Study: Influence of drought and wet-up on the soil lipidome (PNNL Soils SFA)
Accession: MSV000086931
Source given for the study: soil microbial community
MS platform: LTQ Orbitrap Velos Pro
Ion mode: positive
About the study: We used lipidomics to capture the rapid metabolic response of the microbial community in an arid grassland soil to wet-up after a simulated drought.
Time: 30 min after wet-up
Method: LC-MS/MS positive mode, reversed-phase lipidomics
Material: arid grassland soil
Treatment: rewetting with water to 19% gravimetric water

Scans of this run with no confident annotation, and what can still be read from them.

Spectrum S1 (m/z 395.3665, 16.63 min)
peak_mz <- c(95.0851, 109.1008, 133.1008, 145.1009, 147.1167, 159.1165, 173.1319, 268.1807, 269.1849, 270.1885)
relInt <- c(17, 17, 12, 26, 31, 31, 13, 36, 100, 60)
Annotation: Ion formula probably C29H47+. This scan alone may not settle the call.

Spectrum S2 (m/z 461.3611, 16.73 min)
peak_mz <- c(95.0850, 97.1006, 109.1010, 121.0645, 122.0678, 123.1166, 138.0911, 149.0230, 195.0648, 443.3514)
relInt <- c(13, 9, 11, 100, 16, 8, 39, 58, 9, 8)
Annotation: Likely formula C29H48O4 ([M+H]+, ion C29H49O4+).

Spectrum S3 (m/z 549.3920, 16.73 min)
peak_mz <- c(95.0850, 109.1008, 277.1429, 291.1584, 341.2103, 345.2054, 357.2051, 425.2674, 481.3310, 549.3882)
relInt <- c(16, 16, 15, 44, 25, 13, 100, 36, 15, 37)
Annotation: Mass differences fit C5H8 to 481.3310. Ion formula probably C36H53O4+. Likely class: Prenol lipids.

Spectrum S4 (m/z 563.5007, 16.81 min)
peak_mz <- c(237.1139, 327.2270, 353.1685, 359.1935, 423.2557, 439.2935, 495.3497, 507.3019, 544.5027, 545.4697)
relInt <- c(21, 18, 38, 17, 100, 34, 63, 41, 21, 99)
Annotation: Ion formula C36H67O4+; adduct and structure open. This scan alone may not settle the call. Much of the strong signal is not assigned to this ion.

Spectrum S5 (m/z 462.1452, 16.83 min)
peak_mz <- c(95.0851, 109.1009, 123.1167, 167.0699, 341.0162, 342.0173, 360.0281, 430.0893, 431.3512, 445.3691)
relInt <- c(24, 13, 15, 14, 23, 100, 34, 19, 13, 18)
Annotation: By mass alone: 123.1167 C9H15+, 109.1009 C8H13+, 95.0851 C7H11+.

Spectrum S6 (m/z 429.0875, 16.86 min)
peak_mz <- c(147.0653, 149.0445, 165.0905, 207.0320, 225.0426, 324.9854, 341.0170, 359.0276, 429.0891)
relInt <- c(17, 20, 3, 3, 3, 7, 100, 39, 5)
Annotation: Likely siloxane background ion.

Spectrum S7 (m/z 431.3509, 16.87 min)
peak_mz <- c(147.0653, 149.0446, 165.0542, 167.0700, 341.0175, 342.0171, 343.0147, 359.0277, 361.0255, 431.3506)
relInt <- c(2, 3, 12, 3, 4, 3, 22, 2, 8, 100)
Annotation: Ion formula probably C28H47O3+. The call may need more than this one scan.

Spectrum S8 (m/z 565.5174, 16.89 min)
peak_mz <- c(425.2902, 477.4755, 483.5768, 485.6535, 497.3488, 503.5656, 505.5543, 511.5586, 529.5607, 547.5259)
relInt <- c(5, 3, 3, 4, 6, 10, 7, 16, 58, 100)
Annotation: Ion formula probably C36H69O4+. Much of the strong signal is not assigned to this ion.

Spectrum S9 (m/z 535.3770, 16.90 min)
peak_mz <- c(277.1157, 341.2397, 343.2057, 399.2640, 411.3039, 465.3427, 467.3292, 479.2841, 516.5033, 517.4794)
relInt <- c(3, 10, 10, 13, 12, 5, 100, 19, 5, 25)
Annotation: Ion formula probably C35H51O4+. Likely class: Prenol lipids. This scan alone may not settle the call.

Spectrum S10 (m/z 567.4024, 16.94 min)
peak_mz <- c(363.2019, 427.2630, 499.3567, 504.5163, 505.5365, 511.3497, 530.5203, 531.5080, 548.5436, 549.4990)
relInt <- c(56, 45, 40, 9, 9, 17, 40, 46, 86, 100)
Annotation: Ion formula probably C36H55O5+. Much of the strong signal is not assigned to this ion.

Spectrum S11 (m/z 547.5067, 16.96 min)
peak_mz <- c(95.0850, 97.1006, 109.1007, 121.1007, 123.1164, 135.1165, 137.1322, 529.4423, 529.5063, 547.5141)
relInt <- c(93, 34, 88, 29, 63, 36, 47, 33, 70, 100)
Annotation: By mass alone: 123.1164 C9H15+, 109.1007 C8H13+, 95.0850 C7H11+.

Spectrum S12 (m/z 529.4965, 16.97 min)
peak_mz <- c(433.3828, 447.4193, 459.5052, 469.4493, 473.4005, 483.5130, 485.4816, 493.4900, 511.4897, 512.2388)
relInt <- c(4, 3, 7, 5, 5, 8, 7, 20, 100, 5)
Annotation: Ion formula probably C36H65O2+. This scan alone may not settle the call.

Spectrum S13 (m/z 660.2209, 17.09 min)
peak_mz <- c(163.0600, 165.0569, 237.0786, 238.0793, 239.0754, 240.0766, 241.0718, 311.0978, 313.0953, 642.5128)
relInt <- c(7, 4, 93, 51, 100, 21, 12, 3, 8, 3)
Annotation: Unassigned.

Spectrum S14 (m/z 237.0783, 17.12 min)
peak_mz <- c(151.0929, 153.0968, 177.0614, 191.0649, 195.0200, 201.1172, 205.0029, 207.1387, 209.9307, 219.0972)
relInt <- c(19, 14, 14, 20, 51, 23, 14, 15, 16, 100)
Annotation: Ion formula probably C12H14ClN2O+. This scan alone may not settle the call. Much of the strong signal is not assigned to this ion.

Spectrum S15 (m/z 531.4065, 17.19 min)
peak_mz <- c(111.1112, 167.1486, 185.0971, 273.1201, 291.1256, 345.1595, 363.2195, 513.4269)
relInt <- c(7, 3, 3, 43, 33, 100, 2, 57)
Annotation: Ion formula probably C30H59O5S+. This scan alone may not settle the call. Much of the strong signal is not assigned to this ion.

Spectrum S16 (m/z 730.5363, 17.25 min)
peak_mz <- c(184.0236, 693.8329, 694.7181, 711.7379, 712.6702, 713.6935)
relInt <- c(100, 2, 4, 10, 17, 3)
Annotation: Ion formula probably C40H77NO8P+.

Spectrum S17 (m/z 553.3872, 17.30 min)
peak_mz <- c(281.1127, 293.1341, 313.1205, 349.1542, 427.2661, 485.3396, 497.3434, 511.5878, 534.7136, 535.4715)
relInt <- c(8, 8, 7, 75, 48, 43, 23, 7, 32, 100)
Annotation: Ion formula probably C35H53O5+. This scan alone may not settle the call. Much of the strong signal is not assigned to this ion.

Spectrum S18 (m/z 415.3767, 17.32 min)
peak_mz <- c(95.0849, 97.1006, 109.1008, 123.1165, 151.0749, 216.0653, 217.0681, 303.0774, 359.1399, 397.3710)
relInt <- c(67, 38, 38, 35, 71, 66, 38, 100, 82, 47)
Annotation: Likely formula C25H50O4 ([M+H]+, ion C25H51O4+).

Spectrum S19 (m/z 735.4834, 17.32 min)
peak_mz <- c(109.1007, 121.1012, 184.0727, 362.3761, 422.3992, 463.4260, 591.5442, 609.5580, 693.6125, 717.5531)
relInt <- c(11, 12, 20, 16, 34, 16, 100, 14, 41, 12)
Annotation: By mass alone: 121.1012 C9H13+, 109.1007 C8H13+.

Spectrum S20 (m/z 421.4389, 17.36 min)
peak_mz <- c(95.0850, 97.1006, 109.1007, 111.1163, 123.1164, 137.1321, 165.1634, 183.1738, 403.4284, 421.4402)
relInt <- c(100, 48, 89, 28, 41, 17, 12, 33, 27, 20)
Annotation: Mass differences fit H2O to 403.4284. Likely formula C29H56O ([M+H]+, ion C29H57O+).
Possible structures for C29H56O [M+H]+ (probability): nonacos-10-en-2-one, CCCCCCCCCCCCCCCCCCC=CCCCCCCCC(C)=O, p=0.18 | not listed, p=0.82

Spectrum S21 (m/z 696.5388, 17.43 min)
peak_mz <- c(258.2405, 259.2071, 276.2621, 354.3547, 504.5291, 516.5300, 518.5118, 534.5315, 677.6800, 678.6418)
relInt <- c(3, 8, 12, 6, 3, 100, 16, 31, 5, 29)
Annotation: Likely inorganic or metal-containing ion. This scan alone may not settle the call.

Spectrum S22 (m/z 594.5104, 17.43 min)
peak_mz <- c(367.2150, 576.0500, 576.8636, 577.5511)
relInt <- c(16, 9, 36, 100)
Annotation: Likely inorganic or metal-containing ion. This scan alone may not settle the call.

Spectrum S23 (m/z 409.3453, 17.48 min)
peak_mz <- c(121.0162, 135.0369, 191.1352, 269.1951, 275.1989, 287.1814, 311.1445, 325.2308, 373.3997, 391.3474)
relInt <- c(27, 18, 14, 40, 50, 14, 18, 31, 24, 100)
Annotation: Ion formula C29H45O+; adduct and structure open. This scan alone may not settle the call. Much of the strong signal is not assigned to this ion.

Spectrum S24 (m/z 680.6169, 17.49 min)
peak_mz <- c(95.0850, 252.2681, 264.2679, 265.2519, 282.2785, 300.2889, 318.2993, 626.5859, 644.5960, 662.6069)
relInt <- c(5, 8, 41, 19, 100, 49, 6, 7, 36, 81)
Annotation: Mass differences fit H2O to 662.6069, 2 H2O to 644.5960. Likely the lipid Cer 42:2;O4 (C42H81NO5, [M+H]+).

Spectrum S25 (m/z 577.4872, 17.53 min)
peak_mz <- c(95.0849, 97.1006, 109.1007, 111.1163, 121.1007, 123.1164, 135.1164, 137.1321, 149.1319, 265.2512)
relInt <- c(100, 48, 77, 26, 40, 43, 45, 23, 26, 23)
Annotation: By mass alone: 109.1007 C8H13+, 97.1006 C7H13+, 95.0849 C7H11+.

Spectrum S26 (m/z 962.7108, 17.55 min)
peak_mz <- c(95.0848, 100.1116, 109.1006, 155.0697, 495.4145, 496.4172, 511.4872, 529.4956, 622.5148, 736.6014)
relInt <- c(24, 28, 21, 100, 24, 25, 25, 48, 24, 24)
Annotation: By mass alone: 155.0697 C8H11O3+, 100.1116 C6H14N+, 95.0848 C7H11+.

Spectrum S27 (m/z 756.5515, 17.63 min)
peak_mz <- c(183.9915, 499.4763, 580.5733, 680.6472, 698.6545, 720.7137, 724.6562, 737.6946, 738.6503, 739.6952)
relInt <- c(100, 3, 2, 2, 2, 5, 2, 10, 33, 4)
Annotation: Ion formula probably C42H79NO8P+.

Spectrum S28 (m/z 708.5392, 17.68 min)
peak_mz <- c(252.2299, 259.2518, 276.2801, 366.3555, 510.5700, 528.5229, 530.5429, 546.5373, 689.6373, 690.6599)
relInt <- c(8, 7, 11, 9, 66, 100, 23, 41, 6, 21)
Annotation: Ion formula C41H74NO8+; adduct and structure open. This scan alone may not settle the call.

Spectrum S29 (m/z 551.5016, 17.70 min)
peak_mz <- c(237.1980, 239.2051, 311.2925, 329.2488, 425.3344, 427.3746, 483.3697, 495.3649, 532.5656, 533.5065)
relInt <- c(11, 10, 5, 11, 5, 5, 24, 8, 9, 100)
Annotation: Ion formula probably C35H67O4+. Much of the strong signal is not assigned to this ion.

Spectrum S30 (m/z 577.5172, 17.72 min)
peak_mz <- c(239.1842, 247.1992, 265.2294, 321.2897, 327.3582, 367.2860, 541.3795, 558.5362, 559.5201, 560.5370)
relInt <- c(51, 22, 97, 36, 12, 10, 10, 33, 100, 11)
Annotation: Ion formula C37H69O4+; adduct and structure open. This scan alone may not settle the call.

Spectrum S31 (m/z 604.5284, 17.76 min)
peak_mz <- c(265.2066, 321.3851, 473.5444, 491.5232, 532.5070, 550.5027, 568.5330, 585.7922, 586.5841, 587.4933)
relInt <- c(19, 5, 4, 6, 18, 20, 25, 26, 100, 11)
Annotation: Likely inorganic or metal-containing ion.

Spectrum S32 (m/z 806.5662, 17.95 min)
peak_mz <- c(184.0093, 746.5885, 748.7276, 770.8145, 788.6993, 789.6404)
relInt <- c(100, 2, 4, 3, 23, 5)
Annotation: Ion formula probably C46H81NO8P+. This scan alone may not settle the call.

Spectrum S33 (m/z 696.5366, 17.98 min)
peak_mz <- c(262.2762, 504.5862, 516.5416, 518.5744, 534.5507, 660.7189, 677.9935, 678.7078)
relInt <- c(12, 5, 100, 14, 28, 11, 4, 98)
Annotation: Likely inorganic or metal-containing ion.

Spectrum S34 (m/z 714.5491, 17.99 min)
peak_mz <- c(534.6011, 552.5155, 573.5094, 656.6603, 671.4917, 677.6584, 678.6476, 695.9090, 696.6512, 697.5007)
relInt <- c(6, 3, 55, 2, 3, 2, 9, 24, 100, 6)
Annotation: Ion formula probably C40H76NO9+. This scan alone may not settle the call. Much of the strong signal is not assigned to this ion.
